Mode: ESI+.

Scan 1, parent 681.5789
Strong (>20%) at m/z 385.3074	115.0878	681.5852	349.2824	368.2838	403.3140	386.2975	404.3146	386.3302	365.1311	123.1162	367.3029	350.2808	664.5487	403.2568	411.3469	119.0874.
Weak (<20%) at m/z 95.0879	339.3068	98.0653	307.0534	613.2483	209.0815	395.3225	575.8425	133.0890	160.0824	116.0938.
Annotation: Low-mass fragments fit 115.0878 C5H11N2O+. RT = 381 s

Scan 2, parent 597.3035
Strong (>20%) at m/z 337.2751 [C21H37O3+]	338.2799.
Weak (<20%) at m/z 215.0820 [C10H16O3P+]	251.1248	255.0419 [C11H12O5P+]	170.1090 [C13H14+•]	465.3155	537.3214	187.0957 [C9H15O4+]	406.8058	138.0977	411.1242	329.1607 [C16H25O7+]	123.0857	369.1911 [C19H29O7+]	135.1382	525.9254	385.1431	121.0987	453.2371	521.5026	511.2351	558.0298	193.0898	291.1140 [C16H20O3P+]	551.3958	263.2363 [C18H31O+]	253.9349.
Annotation: A weak lead: LPI 18:2, C27H49O12P, [M+H]+. Confidence 0.62. RT = 333 s

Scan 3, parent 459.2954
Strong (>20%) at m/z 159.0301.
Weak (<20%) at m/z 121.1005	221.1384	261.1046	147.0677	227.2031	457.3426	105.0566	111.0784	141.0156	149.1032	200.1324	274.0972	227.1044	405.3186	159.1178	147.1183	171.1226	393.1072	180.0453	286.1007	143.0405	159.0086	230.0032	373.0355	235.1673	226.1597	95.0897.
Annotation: Low-mass fragments fit 159.1178 C12H15+. RT = 343 s

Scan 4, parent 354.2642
Strong (>20%) at m/z 182.1159	200.1281 [C10H18NO3+]	165.0915 [C10H13O2+]	312.2549 [C18H34NO3+]	183.1202.
Weak (<20%) at m/z 154.1293	294.2420 [C18H32NO2+]	242.1358	312.2198	206.1186	137.0969 [C9H13O+]	296.2603 [C18H34NO2+]	145.1028	241.0705	183.1792	313.2251	313.2637	175.1495 [C13H19+]	135.1173 [C10H15+]	97.0305	184.1245	101.0436	314.2369	225.1308	109.1039	158.1045	119.0893	196.1302.
Annotation: Likely formula C20H35NO4 ([M+H]+, ion C20H36NO4+). Confidence 0.84. RT = 368 s

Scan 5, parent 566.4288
Strong (>20%) at m/z 227.1770 [C12H23N2O2+]	199.1820 [C11H23N2O+]	340.2617 [C18H34N3O3+]	341.2635.
Weak (<20%) at m/z 200.1824	505.3651 [C29H49N2O5+]	183.1123 [C9H15N2O2+]	229.1859	210.1718 [C10H20N5+]	545.3297	337.2189	290.1866 [C16H24N3O2+]	453.3072 [C23H41N4O5+]	227.2187	295.2494 [C16H31N4O+]	277.1537 [C15H21N2O3+]	420.1231	507.2231	295.2133 [C15H27N4O2+]	421.2101	257.1360	384.3131 [C22H42NO4+]	495.4488	326.1783	463.3246 [C25H43N4O4+]	425.1842	453.3501 [C29H45N2O2+]	564.3810.
Annotation: Tentatively Viscumamide, CCC(C)C1NC(=O)C(CC(C)C)NC(=O)C(C(C)CC)NC(=O)C(CC(C)C)NC(=O)C(CC(C)C)NC1=O or a related isomer (C30H55N5O5, [M+H]+). Likely class: Carboxylic acids and derivatives. A better scan would help confirm this. Confidence 0.51. RT = 374 s.
Possible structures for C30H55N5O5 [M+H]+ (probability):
- CC(C)CC1NC(=O)C(CC(C)C)NC(=O)C(CC(C)C)NC(=O)C(CC(C)C)NC(=O)C(CC(C)C)NC1=O (0.17)
- Viscumamide, CCC(C)C1NC(=O)C(CC(C)C)NC(=O)C(C(C)CC)NC(=O)C(CC(C)C)NC(=O)C(CC(C)C)NC1=O (0.12)
- Clavatustide C, CCC(C)C1NC(=O)C(CC(C)C)NC(=O)C(CC(C)C)NC(=O)C(CC(C)C)NC(=O)C(C(C)CC)NC1=O (0.07)
- Cyclo-(L-Ile-Leu-Leu-Leu-Leu), CCC(C)C1NC(=O)C(CC(C)C)NC(=O)C(CC(C)C)NC(=O)C(CC(C)C)NC(=O)C(CC(C)C)NC1=O (0.06)
- something else (0.58)

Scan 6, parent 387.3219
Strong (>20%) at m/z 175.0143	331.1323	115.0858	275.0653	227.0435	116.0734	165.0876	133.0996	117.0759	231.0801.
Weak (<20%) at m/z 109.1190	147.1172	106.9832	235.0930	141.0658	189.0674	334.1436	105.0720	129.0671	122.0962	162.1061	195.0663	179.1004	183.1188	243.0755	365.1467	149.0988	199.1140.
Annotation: Composition C21H43N2O4+; not identified further. A better scan would help confirm this. Much of the strong signal is not assigned to this ion. RT = 322 s

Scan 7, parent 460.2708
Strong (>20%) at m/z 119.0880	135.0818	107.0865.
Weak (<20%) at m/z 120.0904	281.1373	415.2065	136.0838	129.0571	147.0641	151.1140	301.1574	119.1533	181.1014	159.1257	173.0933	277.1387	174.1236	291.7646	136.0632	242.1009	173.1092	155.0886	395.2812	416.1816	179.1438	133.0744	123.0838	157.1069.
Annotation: Composition C26H38NO6+; not identified further. A better scan would help confirm this. Much of the strong signal is not assigned to this ion. RT = 324 s

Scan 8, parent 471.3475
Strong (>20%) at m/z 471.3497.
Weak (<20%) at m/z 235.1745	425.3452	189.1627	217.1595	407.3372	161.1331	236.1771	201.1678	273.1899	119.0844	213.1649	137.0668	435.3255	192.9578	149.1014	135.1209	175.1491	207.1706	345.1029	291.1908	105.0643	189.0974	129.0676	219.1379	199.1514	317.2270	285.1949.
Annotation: Composition C30H47O4+; not identified further. RT = 370 s

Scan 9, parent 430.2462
Strong (>20%) at m/z 216.1221 [C10H18NO4+]	159.0649 [C7H11O4+]	217.1273.
Weak (<20%) at m/z 115.0402 [C5H7O3+]	242.1379 [C12H20NO4+]	331.2085	159.0910	311.1295	123.1180 [C9H15+]	350.0167	211.0020	160.0990	295.2468	181.1227 [C11H17O2+]	218.1462	209.0491	235.1583	131.9259	175.0826	212.1465	328.0126	413.0410	121.0654 [C8H9O+]	199.1412	273.9959	236.0936	272.0440	99.0420.
Annotation: Best ion formula, uncertain: C21H36NO8+. A better scan would help confirm this. Confidence 0.72. RT = 198 s

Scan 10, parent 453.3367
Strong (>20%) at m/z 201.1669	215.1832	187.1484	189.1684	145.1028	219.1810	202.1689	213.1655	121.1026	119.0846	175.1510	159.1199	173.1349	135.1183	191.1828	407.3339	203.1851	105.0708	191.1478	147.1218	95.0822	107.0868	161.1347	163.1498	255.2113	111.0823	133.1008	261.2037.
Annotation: Composition C30H45O3+; not identified further. A better scan would help confirm this. Much of the strong signal is not assigned to this ion. RT = 312 s

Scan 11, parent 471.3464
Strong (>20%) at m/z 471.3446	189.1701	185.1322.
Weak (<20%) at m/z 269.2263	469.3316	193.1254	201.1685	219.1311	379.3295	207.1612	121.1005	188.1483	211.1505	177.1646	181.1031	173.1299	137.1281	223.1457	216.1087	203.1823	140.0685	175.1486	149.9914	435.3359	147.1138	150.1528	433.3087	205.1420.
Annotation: Composition C30H47O4+; not identified further. A better scan would help confirm this. Much of the strong signal is not assigned to this ion. RT = 369 s

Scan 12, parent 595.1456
Strong (>20%) at m/z 147.0446 [C9H7O2+]	287.0512.
Weak (<20%) at m/z 288.0604	283.1308	101.0645	411.0728 [C21H15O9+]	156.8919	323.0156	461.1241 [C26H21O8+]	324.2055	593.3824	472.1107	163.1090	292.1014	285.1354	403.2118	543.1442	176.1521	267.9702	289.0578	150.0877	305.0687	225.0219	299.1208	277.1166	477.2286	287.1071 [C20H15O2+]	291.0951.
Annotation: [M+H]+ of C30H26O13; probably Tiliroside, O=C(C=Cc1ccc(O)cc1)OCC1OC(Oc2c(-c3ccc(O)cc3)oc3cc(O)cc(O)c3c2=O)C(O)C(O)C1O or a near isomer. Confidence 0.80. RT = 238 s.
Possible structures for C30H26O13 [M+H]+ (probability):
- Tiliroside, O=C(C=Cc1ccc(O)cc1)OCC1OC(Oc2c(-c3ccc(O)cc3)oc3cc(O)cc(O)c3c2=O)C(O)C(O)C1O (0.16)
- O=C(C=Cc1ccc(O)cc1)OCC1OC(Oc2cc3c(O)cc(=O)cc-3oc2-c2ccc(O)c(O)c2)C(O)C(O)C1O (0.14)
- buddlenoid A, O=C(C=Cc1ccc(O)cc1)OCC1OC(Oc2cc(O)c3c(=O)c(O)c(-c4ccc(O)cc4)oc3c2)C(O)C(O)C1O (0.03)
- something else (0.67)

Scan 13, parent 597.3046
Strong (>20%) at m/z 337.2738 [C21H37O3+]	338.2757.
Weak (<20%) at m/z 95.0840	335.0785	464.1439	107.0872	217.0373	381.1786	194.1260	147.1177 [C11H15+]	245.2267 [C18H29+]	339.2687	263.2354 [C18H31O+]	179.1810 [C13H23+]	521.3135	162.9969	455.2158	401.2236 [C24H34O3P+]	216.0782	263.1689	341.1925	303.1594	500.3289	137.1314 [C10H17+]	133.1020 [C10H13+]	595.2358	125.0978	157.1085.
Annotation: A weak lead: LPI 18:2, C27H49O12P, [M+H]+. Confidence 0.65. RT = 332 s

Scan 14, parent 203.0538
Strong (>20%) at m/z 186.0499 [C12H10S+•]	203.0535 [C12H11OS+ precursor].
Weak (<20%) at m/z 97.0133	140.1161	137.9895	157.0960	197.0482	187.0544.
Annotation: Likely Diphenylsulfoxide, [O-][S+](c1ccccc1)c1ccccc1 (C12H10OS, [M+H]+). A better scan would help confirm this. Confidence 0.72. RT = 250 s.
Possible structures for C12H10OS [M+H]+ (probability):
- Diphenylsulfoxide, [O-][S+](c1ccccc1)c1ccccc1 (0.72)
- something else (0.28)

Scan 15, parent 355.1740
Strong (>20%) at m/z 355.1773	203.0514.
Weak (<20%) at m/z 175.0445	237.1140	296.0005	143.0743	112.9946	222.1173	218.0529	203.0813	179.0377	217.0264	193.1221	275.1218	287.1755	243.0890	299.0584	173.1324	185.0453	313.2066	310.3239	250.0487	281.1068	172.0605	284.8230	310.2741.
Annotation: Precursor loses C6H10O5 to 193.1221. Low-mass fragments fit 173.1324 C13H17+. RT = 199 s

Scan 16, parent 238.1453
Strong (>20%) at m/z 178.1237 [C11H16NO+].
Weak (<20%) at m/z 148.0768 [C9H10NO+]	109.0650 [C7H9O+]	238.1470	179.1285	136.1097	108.0808 [C7H10N+]	119.0415	137.0878	150.1027	166.0814	119.0854	134.0963	110.9764.
Annotation: Likely formula C13H19NO3 ([M+H]+, ion C13H20NO3+). Confidence 0.83. RT = 279 s

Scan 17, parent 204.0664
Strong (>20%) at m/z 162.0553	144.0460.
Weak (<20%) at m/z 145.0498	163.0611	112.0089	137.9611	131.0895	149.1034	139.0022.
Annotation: Precursor loses C2H2O to 162.0553, C2H4O2 to 144.0460. RT = 171 s

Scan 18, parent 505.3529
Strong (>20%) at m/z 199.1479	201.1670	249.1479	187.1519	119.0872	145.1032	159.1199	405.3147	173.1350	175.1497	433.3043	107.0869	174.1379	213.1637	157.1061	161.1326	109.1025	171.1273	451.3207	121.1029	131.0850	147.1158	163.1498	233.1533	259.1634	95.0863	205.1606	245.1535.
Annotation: Best ion formula, uncertain: C30H49O6+. This ion alone may not settle the call. Much of the strong signal is not assigned to this ion. RT = 291 s

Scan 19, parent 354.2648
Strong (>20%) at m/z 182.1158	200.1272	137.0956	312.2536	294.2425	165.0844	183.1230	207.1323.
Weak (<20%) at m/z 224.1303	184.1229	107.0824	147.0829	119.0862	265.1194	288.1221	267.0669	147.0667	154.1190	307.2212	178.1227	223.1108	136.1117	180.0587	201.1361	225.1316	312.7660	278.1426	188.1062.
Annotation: Likely formula C20H35NO4 ([M+H]+, ion C20H36NO4+). RT = 367 s

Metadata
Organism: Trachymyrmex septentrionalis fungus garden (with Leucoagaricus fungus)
Acquired on: maXis
Setting: North Carolina (colony collection site)
Extract: dichloromethane-methanol 2:1
Method: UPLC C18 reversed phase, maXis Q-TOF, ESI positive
Latitude and longitude as deposited: 35.86 N, 78.76 W
Health: healthy
Material: fungus garden
Dataset: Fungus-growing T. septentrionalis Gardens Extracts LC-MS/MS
